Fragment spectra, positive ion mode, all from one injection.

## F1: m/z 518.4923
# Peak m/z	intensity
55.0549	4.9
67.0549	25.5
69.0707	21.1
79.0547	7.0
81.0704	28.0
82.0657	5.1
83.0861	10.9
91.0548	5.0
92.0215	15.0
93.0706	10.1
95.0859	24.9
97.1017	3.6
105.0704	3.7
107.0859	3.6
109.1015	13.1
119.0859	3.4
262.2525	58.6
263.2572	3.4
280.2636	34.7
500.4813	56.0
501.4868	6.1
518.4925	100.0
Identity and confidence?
Composition C34H64NO2+; not identified further. (p = 0.99). Observed at 11.1 min.
Assigned peaks: 55.0549: C4H7+ | 67.0549: C5H7+ | 69.0707: C5H9+ | 79.0547: C6H7+ | 81.0704: C6H9+ | 82.0657: C5H8N+ | 83.0861: C6H11+ | 91.0548: C7H7+ | 93.0706: C7H9+ | 95.0859: C7H11+ | 97.1017: C7H13+ | 105.0704: C8H9+ | 107.0859: C8H11+ | 109.1015: C8H13+ | 119.0859: C9H11+ | 280.2636: C18H34NO+ | 518.4925: C34H64NO2+ precursor

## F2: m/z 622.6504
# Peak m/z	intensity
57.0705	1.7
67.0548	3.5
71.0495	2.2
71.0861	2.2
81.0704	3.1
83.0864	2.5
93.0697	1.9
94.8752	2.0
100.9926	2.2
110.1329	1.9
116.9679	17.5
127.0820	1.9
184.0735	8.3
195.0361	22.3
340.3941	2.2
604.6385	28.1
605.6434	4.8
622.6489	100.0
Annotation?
Tentative composition C41H84NO2+. Observed at 11.1 min.

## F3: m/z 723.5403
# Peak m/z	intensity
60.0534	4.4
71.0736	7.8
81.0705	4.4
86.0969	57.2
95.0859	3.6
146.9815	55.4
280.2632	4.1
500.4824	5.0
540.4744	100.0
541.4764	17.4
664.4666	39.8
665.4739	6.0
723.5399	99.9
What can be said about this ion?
Composition C39H77N2NaO6P+; not identified further. Observed at 11.1 min.

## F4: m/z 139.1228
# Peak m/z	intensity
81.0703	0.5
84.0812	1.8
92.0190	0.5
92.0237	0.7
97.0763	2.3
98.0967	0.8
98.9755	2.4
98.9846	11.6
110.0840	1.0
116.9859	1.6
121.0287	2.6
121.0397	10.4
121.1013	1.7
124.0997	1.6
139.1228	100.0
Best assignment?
Tentative composition C8H15N2+. This spectrum alone may not be enough to confirm it. Observed at 11.1 min.

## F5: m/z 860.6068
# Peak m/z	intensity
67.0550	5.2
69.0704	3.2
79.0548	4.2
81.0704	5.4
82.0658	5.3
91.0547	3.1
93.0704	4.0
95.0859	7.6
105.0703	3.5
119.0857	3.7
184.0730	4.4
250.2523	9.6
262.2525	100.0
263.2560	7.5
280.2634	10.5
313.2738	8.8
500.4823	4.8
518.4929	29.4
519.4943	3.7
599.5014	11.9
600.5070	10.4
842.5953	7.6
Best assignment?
Composition C46H86NO13+; not identified further. Observed at 11.2 min.

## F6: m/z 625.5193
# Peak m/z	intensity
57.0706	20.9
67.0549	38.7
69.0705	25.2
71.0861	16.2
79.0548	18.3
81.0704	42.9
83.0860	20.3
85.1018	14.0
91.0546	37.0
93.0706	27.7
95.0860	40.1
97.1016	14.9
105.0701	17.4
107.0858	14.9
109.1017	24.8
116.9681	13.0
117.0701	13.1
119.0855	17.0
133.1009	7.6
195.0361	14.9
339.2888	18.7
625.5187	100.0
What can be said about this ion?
Ion C41H69O4+, likely [M+H-H2O]+ of C41H70O5; structure open. (p = 0.89). Observed at 11.2 min.
Assigned peaks: 57.0706: C4H9+ | 67.0549: C5H7+ | 69.0705: C5H9+ | 71.0861: C5H11+ | 79.0548: C6H7+ | 81.0704: C6H9+ | 83.0860: C6H11+ | 85.1018: C6H13+ | 91.0546: C7H7+ | 93.0706: C7H9+ | 95.0860: C7H11+ | 97.1016: C7H13+ | 105.0701: C8H9+ | 107.0858: C8H11+ | 109.1017: C8H13+ | 117.0701: C9H9+ | 119.0855: C9H11+ | 133.1009: C10H13+ | 625.5187: C41H69O4+ precursor

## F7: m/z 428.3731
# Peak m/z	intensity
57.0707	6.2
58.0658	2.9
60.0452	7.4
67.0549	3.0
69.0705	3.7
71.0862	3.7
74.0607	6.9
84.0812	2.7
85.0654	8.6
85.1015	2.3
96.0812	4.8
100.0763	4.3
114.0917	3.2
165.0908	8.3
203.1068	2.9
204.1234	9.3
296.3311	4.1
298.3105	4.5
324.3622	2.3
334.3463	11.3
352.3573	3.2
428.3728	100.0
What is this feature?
Composition C25H50NO4+; not identified further. (p = 0.95). Observed at 11.2 min.
Assigned peaks: 57.0707: C4H9+ | 58.0658: C3H8N+ | 60.0452: C2H6NO+ | 67.0549: C5H7+ | 69.0705: C5H9+ | 71.0862: C5H11+ | 74.0607: C3H8NO+ | 84.0812: C5H10N+ | 85.0654: C5H9O+ | 85.1015: C6H13+ | 96.0812: C6H10N+ | 100.0763: C5H10NO+ | 114.0917: C6H12NO+ | 165.0908: C10H13O2+ | 204.1234: C9H18NO4+ | 296.3311: C20H42N+ | 298.3105: C19H40NO+ | 324.3622: C22H46N+ | 352.3573: C23H46NO+ (C2H4O3 lost) | 428.3728: C25H50NO4+ precursor

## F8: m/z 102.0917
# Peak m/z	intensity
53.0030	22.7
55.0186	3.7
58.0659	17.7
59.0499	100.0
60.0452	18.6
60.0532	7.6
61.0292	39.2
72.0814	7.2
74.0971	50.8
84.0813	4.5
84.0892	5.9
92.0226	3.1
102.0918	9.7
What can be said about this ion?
Tentative composition C5H12NO+. (p = 0.90). Observed at 11.2 min.
Assigned peaks: 58.0659: C3H8N+ (C2H4O lost) | 59.0499: C3H7O+ (C2H5N lost) | 60.0452: C2H6NO+ (C3H6 lost) | 72.0814: C4H10N+ (CH2O lost) | 74.0971: C4H12N+ (CO lost) | 84.0813: C5H10N+ (H2O lost) | 102.0918: C5H12NO+ precursor

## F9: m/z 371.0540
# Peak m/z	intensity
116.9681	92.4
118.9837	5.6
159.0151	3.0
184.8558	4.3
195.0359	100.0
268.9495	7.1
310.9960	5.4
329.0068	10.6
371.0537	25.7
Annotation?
Likely metal adduct ion. (p = 0.78). Observed at 11.2 min.

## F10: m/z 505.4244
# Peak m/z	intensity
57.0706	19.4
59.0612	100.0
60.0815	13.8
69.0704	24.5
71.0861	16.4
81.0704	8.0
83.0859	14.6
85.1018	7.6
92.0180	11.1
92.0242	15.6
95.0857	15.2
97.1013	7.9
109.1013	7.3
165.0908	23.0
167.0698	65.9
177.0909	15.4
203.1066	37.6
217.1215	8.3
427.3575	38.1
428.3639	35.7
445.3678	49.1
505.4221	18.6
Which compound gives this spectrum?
Tentative composition C32H57O4+. This ion alone may not settle the call. (p = 0.73). Observed at 11.2 min.
Assigned peaks: 57.0706: C4H9+ | 69.0704: C5H9+ | 71.0861: C5H11+ | 81.0704: C6H9+ | 83.0859: C6H11+ | 85.1018: C6H13+ | 95.0857: C7H11+ | 97.1013: C7H13+ | 109.1013: C8H13+ | 165.0908: C10H13O2+ | 167.0698: C9H11O3+ | 177.0909: C11H13O2+ | 203.1066: C13H15O2+ | 427.3575: C29H47O2+ (C3H10O2 lost) | 445.3678: C29H49O3+ (C3H8O lost) | 505.4221: C32H57O4+ precursor

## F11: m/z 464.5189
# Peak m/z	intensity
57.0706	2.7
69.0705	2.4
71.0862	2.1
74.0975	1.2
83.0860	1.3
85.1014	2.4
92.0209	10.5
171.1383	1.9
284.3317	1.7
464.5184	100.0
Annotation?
Fragments with one fitting formula: 171.1383 C10H19O2+, 85.1014 C6H13+, 83.0860 C6H11+, 71.0862 C5H11+, 69.0705 C5H9+. Observed at 11.3 min.

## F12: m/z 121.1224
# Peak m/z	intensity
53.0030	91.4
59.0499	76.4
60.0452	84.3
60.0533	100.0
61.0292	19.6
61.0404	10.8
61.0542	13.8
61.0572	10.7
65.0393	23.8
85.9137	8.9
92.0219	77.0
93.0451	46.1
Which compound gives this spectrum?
No confident match or formula. Observed at 11.3 min.

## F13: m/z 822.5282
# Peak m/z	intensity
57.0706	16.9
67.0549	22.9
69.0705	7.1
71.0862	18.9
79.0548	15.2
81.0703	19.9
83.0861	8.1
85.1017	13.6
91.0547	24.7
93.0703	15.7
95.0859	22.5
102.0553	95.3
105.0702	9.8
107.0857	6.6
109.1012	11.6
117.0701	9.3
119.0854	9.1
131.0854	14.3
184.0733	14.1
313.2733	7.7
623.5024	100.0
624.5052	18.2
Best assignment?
Ion C45H77NO10P+, likely [M+H]+ of C45H76NO10P; structure open. Class: Glycerophospholipids. (p = 0.92). Observed at 11.3 min.
Ranked candidates for C45H76NO10P [M+H]+: 15% CCC=CCC=CCC=CCC=CCC=CCC=CCCC(=O)OC(COC(=O)CCCCCCCCCCCCCCC)COP(=O)(O)OCCNCC(=O)O (in silico) | 3% CCC=CCC=CCC=CCC=CCC=CCC=CCCC(=O)OC(COC(=O)CCCCCCCCCCCCCCC)COP(=O)(O)OCCN(C)C(=O)O (in silico) | 82% not listed
Assigned peaks: 57.0706: C4H9+ | 67.0549: C5H7+ | 69.0705: C5H9+ | 71.0862: C5H11+ | 79.0548: C6H7+ | 81.0703: C6H9+ | 83.0861: C6H11+ | 85.1017: C6H13+ | 91.0547: C7H7+ | 93.0703: C7H9+ | 95.0859: C7H11+ | 102.0553: C4H8NO2+ | 105.0702: C8H9+ | 107.0857: C8H11+ | 109.1012: C8H13+ | 117.0701: C9H9+ | 119.0854: C9H11+ | 131.0854: C10H11+ | 184.0733: C5H15NO4P+

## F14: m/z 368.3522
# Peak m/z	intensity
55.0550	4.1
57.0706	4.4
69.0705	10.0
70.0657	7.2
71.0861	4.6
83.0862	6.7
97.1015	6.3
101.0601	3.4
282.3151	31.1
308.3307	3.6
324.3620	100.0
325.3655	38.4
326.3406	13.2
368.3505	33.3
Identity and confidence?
Composition C23H46NO2+; not identified further. Observed at 11.3 min.

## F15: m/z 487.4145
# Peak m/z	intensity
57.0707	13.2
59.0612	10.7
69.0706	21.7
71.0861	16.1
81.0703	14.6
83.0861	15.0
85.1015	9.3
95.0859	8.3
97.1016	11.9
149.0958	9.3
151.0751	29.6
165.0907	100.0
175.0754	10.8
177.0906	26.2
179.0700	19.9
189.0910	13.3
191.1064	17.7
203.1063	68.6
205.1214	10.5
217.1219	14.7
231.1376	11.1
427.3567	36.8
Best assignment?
Tentative composition C32H55O3+. (p = 0.80). Observed at 11.3 min.
Ranked candidates for C32H54O3 [M+H]+: 21% C=CCOCc1c(O)c(C)c(C)c2c1CCC(C)(CCCC(C)CCCC(C)CCCC(C)C)O2 | 19% Cc1c(C)c2c(c(C)c1OCC1CO1)CCC(C)(CCCC(C)CCCC(C)CCCC(C)C)O2 | 8% Cc1c(C)c2c(c(C)c1O)CC(CC1CO1)C(C)(CCCC(C)CCCC(C)CCCC(C)C)O2 | 6% Cc1c(C)c2c(c(C)c1O)CC(OC1CC1)C(C)(CCCC(C)CCCC(C)CCCC(C)C)O2 | 46% not listed
Assigned peaks: 57.0707: C4H9+ | 69.0706: C5H9+ | 71.0861: C5H11+ | 81.0703: C6H9+ | 83.0861: C6H11+ | 85.1015: C6H13+ | 95.0859: C7H11+ | 97.1016: C7H13+ | 149.0958: C10H13O+ | 151.0751: C9H11O2+ | 165.0907: C10H13O2+ | 175.0754: C11H11O2+ | 177.0906: C11H13O2+ | 179.0700: C10H11O3+ | 189.0910: C12H13O2+ | 191.1064: C12H15O2+ | 203.1063: C13H15O2+ | 217.1219: C14H17O2+ | 231.1376: C15H19O2+ | 427.3567: C29H47O2+ (C3H8O lost)

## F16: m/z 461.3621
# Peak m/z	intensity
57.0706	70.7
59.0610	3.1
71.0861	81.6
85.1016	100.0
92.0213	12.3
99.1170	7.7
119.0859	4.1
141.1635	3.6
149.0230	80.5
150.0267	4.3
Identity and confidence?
Tentatively CC(C)CCCCCCCCOC(=O)c1ccccc1C(=O)OCCCCCCCC(C)C or a related isomer (C29H48O4, [M+H]+). Class: Benzene and substituted derivatives. (p = 0.51). Observed at 11.3 min.
Ranked candidates for C29H48O4 [M+H]+: 16% CC(C)CCCCCCCCOC(=O)c1ccccc1C(=O)OCCCCCCCC(C)C | 8% 1-O-decyl 2-O-undecyl benzene-1,2-dicarboxylate, CCCCCCCCCCCOC(=O)c1ccccc1C(=O)OCCCCCCCCCC | 5% CC(C)CCCCCCCCCCOC(=O)c1ccccc1C(=O)OCCCCCC(C)C | 4% 1-O-decyl 2-O-(9-methyldecyl) benzene-1,2-dicarboxylate, CCCCCCCCCCOC(=O)c1ccccc1C(=O)OCCCCCCCCC(C)C | 3% 2-O-(8-methylnonyl) 1-O-undecyl benzene-1,2-dicarboxylate, CCCCCCCCCCCOC(=O)c1ccccc1C(=O)OCCCCCCCC(C)C | 64% not listed
Assigned peaks: 57.0706: C4H9+ | 71.0861: C5H11+ | 85.1016: C6H13+ | 99.1170: C7H15+ | 119.0859: C9H11+ | 149.0230: C8H5O3+

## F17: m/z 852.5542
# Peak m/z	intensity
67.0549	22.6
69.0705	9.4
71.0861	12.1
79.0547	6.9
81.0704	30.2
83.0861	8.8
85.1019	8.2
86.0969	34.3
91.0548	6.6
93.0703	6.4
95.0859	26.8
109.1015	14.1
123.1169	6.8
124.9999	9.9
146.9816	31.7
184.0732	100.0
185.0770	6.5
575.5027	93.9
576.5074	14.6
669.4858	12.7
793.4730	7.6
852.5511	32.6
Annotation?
Fragments with one fitting formula: 123.1169 C9H15+, 109.1015 C8H13+, 95.0859 C7H11+, 93.0703 C7H9+, 91.0548 C7H7+, 86.0969 C5H12N+, 85.1019 C6H13+, 83.0861 C6H11+, 81.0704 C6H9+, 79.0547 C6H7+, 71.0861 C5H11+, 69.0705 C5H9+, 67.0549 C5H7+. Observed at 11.3 min.

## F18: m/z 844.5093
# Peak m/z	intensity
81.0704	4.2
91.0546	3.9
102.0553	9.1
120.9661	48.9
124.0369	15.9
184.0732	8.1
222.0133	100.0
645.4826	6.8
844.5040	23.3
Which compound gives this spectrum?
Tentatively the lipid PS 39:6 (C45H76NO10P, [M+Na]+). (p = 0.52). Observed at 11.3 min.
Assigned peaks: 81.0704: C6H9+ | 102.0553: C4H8NO2+ | 124.0369: C4H7NNaO2+ | 844.5040: C45H76NNaO10P+ precursor

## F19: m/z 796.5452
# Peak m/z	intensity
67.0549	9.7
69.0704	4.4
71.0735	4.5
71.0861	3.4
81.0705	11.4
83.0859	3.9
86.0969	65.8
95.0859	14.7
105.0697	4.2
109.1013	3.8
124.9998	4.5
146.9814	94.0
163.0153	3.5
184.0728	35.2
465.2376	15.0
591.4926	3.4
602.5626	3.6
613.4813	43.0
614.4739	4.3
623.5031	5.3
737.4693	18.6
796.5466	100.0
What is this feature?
Probably PC 34:2;O, C42H80NO9P, as [M+Na]+. (p = 0.81). Observed at 11.4 min.
Assigned peaks: 67.0549: C5H7+ | 69.0704: C5H9+ | 81.0705: C6H9+ | 83.0859: C6H11+ | 86.0969: C5H12N+ | 95.0859: C7H11+ | 105.0697: C8H9+ | 109.1013: C8H13+ | 146.9814: C2H5NaO4P+ | 465.2376: C23H39NaO6P+ | 796.5466: C42H80NNaO9P+ precursor

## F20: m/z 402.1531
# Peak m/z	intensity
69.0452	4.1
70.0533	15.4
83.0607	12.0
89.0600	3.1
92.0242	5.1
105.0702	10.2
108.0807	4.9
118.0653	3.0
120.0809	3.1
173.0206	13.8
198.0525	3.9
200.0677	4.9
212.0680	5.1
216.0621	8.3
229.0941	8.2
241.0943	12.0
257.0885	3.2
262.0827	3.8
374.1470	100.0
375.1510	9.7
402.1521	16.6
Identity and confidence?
Fragments with one fitting formula: 105.0702 C8H9+, 92.0242 C4H2N3+, 83.0607 C4H7N2+. Observed at 11.4 min.

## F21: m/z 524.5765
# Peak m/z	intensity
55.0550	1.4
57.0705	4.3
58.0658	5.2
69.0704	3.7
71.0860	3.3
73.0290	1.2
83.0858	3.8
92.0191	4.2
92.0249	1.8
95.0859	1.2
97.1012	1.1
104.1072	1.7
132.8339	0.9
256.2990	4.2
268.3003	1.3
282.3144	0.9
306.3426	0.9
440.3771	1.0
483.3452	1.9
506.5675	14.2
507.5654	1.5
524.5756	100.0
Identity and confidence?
Ion C35H74NO+, likely [M+H]+ of C35H73NO; structure open. (p = 0.89). Observed at 11.4 min.
Ranked candidates for C35H73NO [M+H]+: 8% 18-(heptadecylamino)octadecan-7-ol, CCCCCCCCCCCCCCCCCNCCCCCCCCCCCC(O)CCCCCC | 7% CCCCCCCCCCCCCCCCCNCC(O)CCCCCCCCCCCCCCCC (in silico) | 85% not listed
Assigned peaks: 55.0550: C4H7+ | 57.0705: C4H9+ | 58.0658: C3H8N+ | 69.0704: C5H9+ | 71.0860: C5H11+ | 83.0858: C6H11+ | 95.0859: C7H11+ | 97.1012: C7H13+ | 104.1072: C5H14NO+ | 268.3003: C18H38N+ | 506.5675: C35H72N+ (H2O lost) | 524.5756: C35H74NO+ precursor

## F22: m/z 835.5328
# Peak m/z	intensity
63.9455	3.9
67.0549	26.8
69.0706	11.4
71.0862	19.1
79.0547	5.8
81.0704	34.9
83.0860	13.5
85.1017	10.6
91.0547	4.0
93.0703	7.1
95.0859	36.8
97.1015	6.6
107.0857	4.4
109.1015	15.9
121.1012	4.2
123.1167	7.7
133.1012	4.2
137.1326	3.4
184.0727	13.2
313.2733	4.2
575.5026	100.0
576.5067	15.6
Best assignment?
Composition C43H80O13P+; not identified further. Class: Glycerophospholipids. (p = 0.96). Observed at 11.4 min.
Assigned peaks: 67.0549: C5H7+ | 69.0706: C5H9+ | 71.0862: C5H11+ | 79.0547: C6H7+ | 81.0704: C6H9+ | 83.0860: C6H11+ | 85.1017: C6H13+ | 93.0703: C7H9+ | 95.0859: C7H11+ | 97.1015: C7H13+ | 107.0857: C8H11+ | 109.1015: C8H13+ | 121.1012: C9H13+ | 123.1167: C9H15+ | 133.1012: C10H13+ | 184.0727: C9H12O4+•

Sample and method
Organism: Homo sapiens
Mass spectrometer: Q-Exactive MS
Study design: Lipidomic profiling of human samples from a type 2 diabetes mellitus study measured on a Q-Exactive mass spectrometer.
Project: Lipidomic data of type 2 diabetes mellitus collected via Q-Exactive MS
